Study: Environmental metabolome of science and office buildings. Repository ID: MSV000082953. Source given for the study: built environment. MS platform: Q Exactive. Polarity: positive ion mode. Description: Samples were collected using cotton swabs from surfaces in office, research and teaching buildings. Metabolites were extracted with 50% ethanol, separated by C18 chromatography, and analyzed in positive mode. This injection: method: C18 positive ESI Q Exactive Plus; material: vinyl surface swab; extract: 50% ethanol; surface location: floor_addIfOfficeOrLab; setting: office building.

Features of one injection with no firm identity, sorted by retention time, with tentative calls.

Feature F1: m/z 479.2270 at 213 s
85.0284	3
89.0596	3
99.0440	3
107.0491	100	C7H7O+
108.0523	5
121.0647	4	C8H9O+
131.0490	10	C9H7O+
133.0647	21	C9H9O+
137.0598	3
145.0648	5	C10H9O+
147.0803	9	C10H11O+
149.0596	12	C9H9O2+
151.0391	3
157.0647	8	C11H9O+
159.0800	4	C11H11O+
161.0958	6	C11H13O+
171.0801	4	C12H11O+
173.0596	11	C11H9O2+
173.0954	3
175.0751	4
185.0956	4
187.1116	25	C13H15O+
188.1148	2
199.0753	4	C13H11O2+
203.0700	3
211.1119	5	C15H15O+
215.0705	3
233.0800	3
269.1012	5	C13H17O6+
281.1536	8	C19H21O2+
305.1534	7
323.1644	2
347.1638	3
449.2345	2
479.2251	12	C25H35O9+ (precursor)
Interpretation: Tentatively OCC1OC(OC(CCc2ccc(O)cc2)CC(O)CCc2ccc(O)cc2)C(O)C(O)C1O or a related isomer (C25H34O9, [M+H]+). Confidence 0.51.
Structure candidates for C25H34O9 [M+H]+, most likely first: OCC1OC(OC(CCc2ccc(O)cc2)CC(O)CCc2ccc(O)cc2)C(O)C(O)C1O: 0.19; not listed: 0.81

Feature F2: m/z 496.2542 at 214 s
89.0597	5	C4H9O2+
107.0491	100	C7H7O+
108.0524	4
121.0647	4
133.0648	20	C9H9O+
133.0858	3
145.0643	2
147.0804	9	C10H11O+
161.0960	5	C11H13O+
181.0493	3
187.1117	25	C13H15O+
281.1535	26
282.1580	3
299.1638	5	C19H23O3+
317.1749	2
395.2268	2
496.2607	6
Interpretation: Tentatively OCC1OC(OC(CCc2ccc(O)cc2)CC(O)CCc2ccc(O)cc2)C(O)C(O)C1O or a related isomer (C25H34O9, [M+NH4]+). Confidence 0.52.
Structure candidates for C25H34O9 [M+NH4]+, most likely first: OCC1OC(OC(CCc2ccc(O)cc2)CC(O)CCc2ccc(O)cc2)C(O)C(O)C1O: 0.52; OCC1OC(OC(CCc2ccc(O)cc2)C(O)CCCc2ccc(O)cc2)C(O)C(O)C1O: 0.06; not listed: 0.42

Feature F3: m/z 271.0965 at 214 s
55.0181	4	C3H3O+
69.0335	3	C4H5O+
71.0491	10	C4H7O+
81.0698	3	C6H9+
91.0541	6	C7H7+
95.0490	4	C6H7O+
95.0855	4
99.0440	55	C5H7O2+
107.0493	3	C7H7O+
109.0648	2	C7H9O+
109.1011	3
111.0441	3	C6H7O2+
119.0492	9	C8H7O+
121.0646	4	C8H9O+
125.0597	2	C7H9O2+
133.1009	2
137.0597	5	C8H9O2+
141.0697	3	C11H9+
149.0596	3	C9H9O2+
153.0697	8	C12H9+
155.0853	7	C12H11+
165.0697	26	C13H9+
181.0646	4	C13H9O+
183.0804	34	C13H11O+
193.0639	12	C14H9O+
207.0440	3
210.0673	3
211.0752	38	C14H11O2+
212.0811	6
221.0594	14	C15H9O2+
225.0911	3	C15H13O2+
228.0780	5
239.0699	8	C15H11O3+
242.0936	4
243.1009	6	C15H15O3+
271.0950	100	C16H15O4+ (precursor)
Interpretation: Tentatively COc1cc(C=Cc2ccc(O)c(C=O)c2)ccc1O or a related isomer (C16H14O4, [M+H]+). Likely class: Stilbenes. Confidence 0.50.
Structure candidates for C16H14O4 [M+H]+, most likely first: COc1cc(C=Cc2ccc(O)c(C=O)c2)ccc1O: 0.12; COc1cc(C=Cc2ccc(O)cc2)cc(C=O)c1O (in silico): 0.05; not listed: 0.83

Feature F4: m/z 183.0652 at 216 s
57.0702	12
67.0543	3
71.0492	7	C4H7O+
72.0808	42
72.9371	4
73.0648	3
81.0699	9	C6H9+
83.0491	5	C5H7O+
85.0648	4
93.0699	9	C7H9+
95.0491	49	C6H7O+
95.0855	13	C7H11+
97.0648	13	C6H9O+
99.0441	10	C5H7O2+
99.0804	8	C6H11O+
100.0757	36
109.1011	5
113.9636	26
119.0855	8
123.0440	100	C7H7O2+
123.0803	22
124.0473	5
125.0596	18	C7H9O2+
131.9742	18
137.0960	14
140.0467	21	C7H8O3+•
141.0908	3
141.9586	7
147.0803	8
154.9902	4
155.0701	46	C8H11O3+
155.1062	5
156.1382	8
159.9690	13
165.0909	26
183.0657	17	C9H11O4+ (precursor)
Interpretation: Tentatively Syringaldehyde, COc1cc(C=O)cc(OC)c1O or a related isomer (C9H10O4, [M+H]+). Confidence 0.54.
Structure candidates for C9H10O4 [M+H]+, most likely first: Syringaldehyde, COc1cc(C=O)cc(OC)c1O: 0.32; not listed: 0.68

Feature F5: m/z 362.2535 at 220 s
59.0494	8	C3H7O+
67.0543	8	C5H7+
76.0393	36
81.0698	19	C6H9+
93.0699	9	C7H9+
95.0855	26	C7H11+
99.0440	17	C5H7O2+
107.0854	13	C8H11+
109.0647	8	C7H9O+
109.1012	20	C8H13+
121.1012	11	C9H13+
125.0961	11	C8H13O+
127.0754	11	C7H11O2+
133.1011	8	C10H13+
135.1167	13	C10H15+
137.0597	12	C8H9O2+
167.0702	38	C9H11O3+
173.0811	15	C8H13O4+
181.0496	26	C9H9O4+
181.0861	12	C10H13O3+
182.0530	28
215.1794	12	C16H23+
217.1060	9	C10H17O5+
233.1902	14	C16H25O+
243.1590	100	C13H23O4+
244.1621	11
251.2005	33	C16H27O2+
257.0757	8
258.0825	10
291.1954	10	C18H27O3+
308.2221	18	C18H30NO3+
309.2032	12
326.2325	34	C18H32NO4+
352.2384	19
352.7395	10
362.2526	56	C18H36NO6+ (precursor)
Interpretation: Tentative composition C18H36NO6+. Confidence 0.53.

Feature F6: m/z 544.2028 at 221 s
81.0334	2
153.0545	4	C8H9O3+
155.0700	4
161.0959	3
165.0909	5	C10H13O2+
181.0494	100	C9H9O4+
182.0528	5
185.0807	23	C9H13O4+
199.0599	10	C9H11O5+
207.1015	4	C12H15O3+
325.0915	7	C15H17O8+
343.1020	6	C15H19O9+
Interpretation: Tentatively COc1cc(C(=O)OCC2OC(Oc3cc(OC)c(OC)c(OC)c3)C(O)C(O)C2O)cc(OC)c1O or a related isomer (C24H30O13, [M+NH4]+). Likely class: Tannins. Confidence 0.53.
Structure candidates for C24H30O13 [M+NH4]+, most likely first: COc1cc(C(=O)OCC2OC(Oc3cc(OC)c(OC)c(OC)c3)C(O)C(O)C2O)cc(OC)c1O: 0.38; not listed: 0.62

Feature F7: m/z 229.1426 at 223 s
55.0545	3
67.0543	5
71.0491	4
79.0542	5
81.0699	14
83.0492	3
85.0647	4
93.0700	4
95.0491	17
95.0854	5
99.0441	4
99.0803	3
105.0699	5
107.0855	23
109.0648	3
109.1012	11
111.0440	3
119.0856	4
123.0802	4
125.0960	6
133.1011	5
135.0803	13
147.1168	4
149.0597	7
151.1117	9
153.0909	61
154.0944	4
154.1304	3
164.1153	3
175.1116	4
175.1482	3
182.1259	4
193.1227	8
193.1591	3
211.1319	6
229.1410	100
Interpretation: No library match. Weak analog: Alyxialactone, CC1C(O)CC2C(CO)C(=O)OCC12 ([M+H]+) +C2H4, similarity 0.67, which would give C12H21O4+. Tentative formulas, best first: C12H21O4+ (score 0.84, explains 96%). The first would be C12H20O4 as [M+H]+. Under C12H21O4+: main product ions: 211.1319 C12H19O3+, 193.1227 C12H17O2+, 175.1116 C12H15O+, 153.0909 C9H13O2+, 151.1117 C10H15O+, 149.0597 C9H9O2+, 147.1168 C11H15+, 135.0803 C9H11O+, 133.1011 C10H13+, 125.0960 C8H13O+, 123.0802 C8H11O+, 119.0856 C9H11+, 111.0440 C6H7O2+, 109.1012 C8H13+, 109.0648 C7H9O+, 107.0855 C8H11+, 105.0699 C8H9+, 99.0803 C6H11O+, 99.0441 C5H7O2+, 95.0854 C7H11+, 95.0491 C6H7O+, 93.0700 C7H9+, 85.0647 C5H9O+, 83.0492 C5H7O+, 81.0699 C6H9+, 79.0542 C6H7+, 71.0491 C4H7O+, 67.0543 C5H7+, 55.0545 C4H7+.

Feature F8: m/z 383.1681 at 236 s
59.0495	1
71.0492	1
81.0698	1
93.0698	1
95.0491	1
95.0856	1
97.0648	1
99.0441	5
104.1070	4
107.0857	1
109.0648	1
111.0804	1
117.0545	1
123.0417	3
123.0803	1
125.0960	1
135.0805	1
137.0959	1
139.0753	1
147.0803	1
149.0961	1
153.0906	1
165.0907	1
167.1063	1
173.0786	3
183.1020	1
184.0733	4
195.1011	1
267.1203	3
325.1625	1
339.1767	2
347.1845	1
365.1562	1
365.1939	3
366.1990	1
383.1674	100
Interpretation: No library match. Formula: undetermined. Low-mass fragments fit 149.0961 C10H13O+, 139.0753 C8H11O2+, 137.0959 C9H13O+, 135.0805 C9H11O+, 125.0960 C8H13O+, 123.0803 C8H11O+, 117.0545 C5H9O3+, 111.0804 C7H11O+, 109.0648 C7H9O+, 107.0857 C8H11+, 104.1070 C5H14NO+, 99.0441 C5H7O2+, 97.0648 C6H9O+, 95.0856 C7H11+, 95.0491 C6H7O+, 93.0698 C7H9+, 81.0698 C6H9+, 71.0492 C4H7O+, 59.0495 C3H7O+. Possible markers: 104.1070 (choline).

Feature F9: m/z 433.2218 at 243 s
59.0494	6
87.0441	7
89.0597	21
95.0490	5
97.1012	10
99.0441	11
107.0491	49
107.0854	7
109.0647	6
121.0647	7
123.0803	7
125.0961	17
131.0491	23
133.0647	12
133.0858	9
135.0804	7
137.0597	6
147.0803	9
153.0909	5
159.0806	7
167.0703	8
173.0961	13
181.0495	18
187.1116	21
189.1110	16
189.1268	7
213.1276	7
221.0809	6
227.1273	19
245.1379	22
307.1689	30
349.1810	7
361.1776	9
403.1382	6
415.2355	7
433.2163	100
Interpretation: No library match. Tentative formulas, best first: C24H33O7+ (score 0.86, explains 91%). The first would be C24H32O7 as [M+H]+. Under C24H33O7+: peaks explained: 307.1689 C21H23O2+, 245.1379 C12H21O5+, 227.1273 C12H19O4+, 221.0809 C12H13O4+, 213.1276 C15H17O+, 189.1268 C13H17O+, 187.1116 C13H15O+, 181.0495 C9H9O4+, 173.0961 C12H13O+, 167.0703 C9H11O3+, 159.0806 C11H11O+, 153.0909 C9H13O2+, 147.0803 C10H11O+, 137.0597 C8H9O2+, 135.0804 C9H11O+, 133.0647 C9H9O+, 131.0491 C9H7O+, 125.0961 C8H13O+, 123.0803 C8H11O+, 121.0647 C8H9O+, 109.0647 C7H9O+, 107.0854 C8H11+, 107.0491 C7H7O+, 99.0441 C5H7O2+, 97.1012 C7H13+, 95.0490 C6H7O+, 87.0441 C4H7O2+, 59.0494 C3H7O+.

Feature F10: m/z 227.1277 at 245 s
67.0542	4	C5H7+
71.0491	4	C4H7O+
79.0541	5	C6H7+
81.0698	8	C6H9+
83.0854	6	C6H11+
85.0647	5	C5H9O+
93.0698	11	C7H9+
95.0490	4	C6H7O+
95.0854	17	C7H11+
97.1011	4	C7H13+
99.0440	6	C5H7O2+
100.1120	21
107.0490	4	C7H7O+
107.0854	12	C8H11+
109.1011	11	C8H13+
119.0855	6	C9H11+
121.0648	5	C8H9O+
121.1011	11	C9H13+
123.0803	7	C8H11O+
125.0959	8	C8H13O+
127.1116	5	C8H15O+
135.1167	33	C10H15+
145.1010	17	C11H13+
151.1115	6	C10H15O+
163.1115	60	C11H15O+
164.1150	4
167.0701	16	C9H11O3+
167.1065	5	C10H15O2+
173.0959	4	C12H13O+
177.0544	8
181.1221	15	C11H17O2+
183.1013	8	C10H15O3+
191.1064	9	C12H15O2+
209.1169	9	C12H17O3+
209.1527	6
227.1274	100	C12H19O4+ (precursor)
Interpretation: C12H19O4+; most likely C12H18O4 as [M+H]+. No structure assigned. Confidence 0.84.

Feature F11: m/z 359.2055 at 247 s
55.0545	42	C4H7+
67.0543	16	C5H7+
69.0699	60	C5H9+
71.0491	13	C4H7O+
79.0542	26	C6H7+
81.0699	20	C6H9+
83.0855	84	C6H11+
93.0699	16	C7H9+
95.0855	12	C7H11+
97.0648	28	C6H9O+
97.1012	51	C7H13+
99.0440	20	C5H7O2+
107.0854	24	C8H11+
111.0804	42	C7H11O+
115.0750	13	C6H11O2+
125.0597	20	C7H9O2+
125.0961	57	C8H13O+
129.0910	17	C7H13O2+
143.0702	100	C7H11O3+
143.1065	13	C8H15O2+
149.0596	46	C9H9O2+
153.0546	22	C8H9O3+
161.0809	33	C7H13O4+
175.0966	30	C8H15O4+
177.0545	37	C10H9O3+
181.0496	24	C9H9O4+
199.1323	13	C11H19O3+
231.1218	25	C11H19O5+
245.1379	25	C12H21O5+
300.0983	14
313.1064	30
313.1429	20
327.1224	13
331.1169	20
341.1363	17
359.2058	97	C18H31O7+ (precursor)
Interpretation: C18H31O7+; most likely C18H30O7 as [M+H]+. No structure assigned. A better scan would help confirm this. Confidence 0.78.
Structure candidates for C18H30O7 [M+H]+, most likely first: 9-[(8-carboxyoctanoyl)oxy]-9-oxononanoic acid, O=C(O)CCCCCCCC(=O)OC(=O)CCCCCCCC(=O)O: 0.11; not listed: 0.89

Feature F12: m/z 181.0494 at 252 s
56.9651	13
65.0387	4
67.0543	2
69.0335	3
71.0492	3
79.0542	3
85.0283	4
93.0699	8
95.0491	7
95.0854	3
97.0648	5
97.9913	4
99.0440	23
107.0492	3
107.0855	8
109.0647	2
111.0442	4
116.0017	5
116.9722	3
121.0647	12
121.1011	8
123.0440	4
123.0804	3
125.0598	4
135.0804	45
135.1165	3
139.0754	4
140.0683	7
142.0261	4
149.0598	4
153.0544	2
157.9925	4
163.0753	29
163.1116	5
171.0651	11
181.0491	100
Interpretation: Ion formula C9H9O4+; adduct and structure open.

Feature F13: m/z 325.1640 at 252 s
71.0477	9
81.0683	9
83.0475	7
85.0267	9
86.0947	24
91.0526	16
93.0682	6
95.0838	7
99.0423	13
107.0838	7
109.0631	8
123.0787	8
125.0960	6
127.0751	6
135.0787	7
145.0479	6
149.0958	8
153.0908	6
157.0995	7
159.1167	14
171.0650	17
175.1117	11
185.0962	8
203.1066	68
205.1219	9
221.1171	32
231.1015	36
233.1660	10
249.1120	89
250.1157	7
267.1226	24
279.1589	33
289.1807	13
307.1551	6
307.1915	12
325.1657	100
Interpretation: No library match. Formula: undetermined. Mass differences fit CH2O2 to 279.1589. Low-mass fragments fit 171.0650 C8H11O4+, 159.1167 C12H15+, 149.0958 C10H13O+, 127.0751 C7H11O2+, 125.0960 C8H13O+.

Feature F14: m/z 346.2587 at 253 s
71.0491	9	C4H7O+
85.0648	10	C5H9O+
93.0699	7	C7H9+
99.0440	8	C5H7O2+
99.0805	7	C6H11O+
101.0597	6	C5H9O2+
105.0699	10	C8H9+
107.0855	16	C8H11+
109.1011	12	C8H13+
111.0440	11	C6H7O2+
119.0854	6	C9H11+
123.0804	12	C8H11O+
125.0960	13	C8H13O+
127.0752	7	C7H11O2+
127.1117	26	C8H15O+
129.0545	10	C6H9O3+
133.1012	7	C10H13+
141.0909	6	C8H13O2+
147.0651	6	C6H11O4+
147.1168	5	C11H15+
149.0959	6	C10H13O+
151.1117	12	C10H15O+
155.1066	23	C9H15O2+
165.1274	9	C11H17O+
169.1222	11	C10H17O2+
175.1480	17	C13H19+
189.1274	12	C13H17O+
193.1587	41
201.1120	100	C10H17O4+
211.1691	72	C13H23O2+
212.1726	7
257.1899	8	C18H25O+
275.2004	24	C18H27O2+
293.2110	40	C18H29O3+
311.2214	93	C18H31O4+
312.2247	12
Interpretation: C18H36NO5+; most likely C18H32O5 as [M+NH4]+. No structure assigned. Confidence 0.90.

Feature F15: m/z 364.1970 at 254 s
55.0545	4	C4H7+
71.0491	3
81.0699	4
83.0491	4
91.0541	4	C7H7+
93.0700	4
95.0490	4
95.0856	4
97.0647	3
99.0440	9	C5H7O2+
101.0598	5	C5H9O2+
107.0857	4
109.0647	5	C7H9O+
109.1012	3
111.0441	7	C6H7O2+
119.0853	3
121.1010	4
123.0420	3
123.0803	4	C8H11O+
125.0959	5	C8H13O+
129.0546	8	C6H9O3+
135.0806	4
137.0960	3
147.0651	4
149.0964	4	C10H13O+
165.0910	6	C10H13O2+
167.0701	19	C9H11O3+
168.0734	10
183.1022	5	C10H15O3+
185.1148	7
201.1120	100	C10H17O4+
202.1154	7
205.1222	3
265.0808	4
265.1419	3
347.1848	8
Interpretation: C16H30NO8+; most likely C16H26O8 as [M+NH4]+. No structure assigned. A better scan would help confirm this. Confidence 0.86.
Structure candidates for C16H26O8 [M+NH4]+, most likely first: 6-[4-(5-carboxypentanoyloxy)butoxy]-6-oxohexanoic acid, O=C(O)CCCCC(=O)OCCCCOC(=O)CCCCC(=O)O: 0.13; 6-[3-(5-carboxypentanoyloxy)butoxy]-6-oxohexanoic acid, CC(CCOC(=O)CCCCC(=O)O)OC(=O)CCCCC(=O)O: 0.04; not listed: 0.83

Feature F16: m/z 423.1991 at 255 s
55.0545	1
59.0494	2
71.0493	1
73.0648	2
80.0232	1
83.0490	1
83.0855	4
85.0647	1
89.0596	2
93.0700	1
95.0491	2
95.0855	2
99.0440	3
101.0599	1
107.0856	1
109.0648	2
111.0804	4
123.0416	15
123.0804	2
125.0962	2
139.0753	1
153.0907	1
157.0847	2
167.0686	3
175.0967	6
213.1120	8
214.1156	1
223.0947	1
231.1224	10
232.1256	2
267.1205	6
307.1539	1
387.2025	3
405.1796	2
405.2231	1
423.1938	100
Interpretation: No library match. Formula: undetermined. Low-mass fragments fit 139.0753 C8H11O2+, 125.0962 C8H13O+, 123.0804 C8H11O+, 111.0804 C7H11O+, 109.0648 C7H9O+, 107.0856 C8H11+, 101.0599 C5H9O2+, 99.0440 C5H7O2+, 95.0855 C7H11+, 95.0491 C6H7O+, 93.0700 C7H9+, 89.0596 C4H9O2+, 85.0647 C5H9O+, 83.0855 C6H11+, 83.0490 C5H7O+, 73.0648 C4H9O+, 71.0493 C4H7O+, 59.0494 C3H7O+, 55.0545 C4H7+.
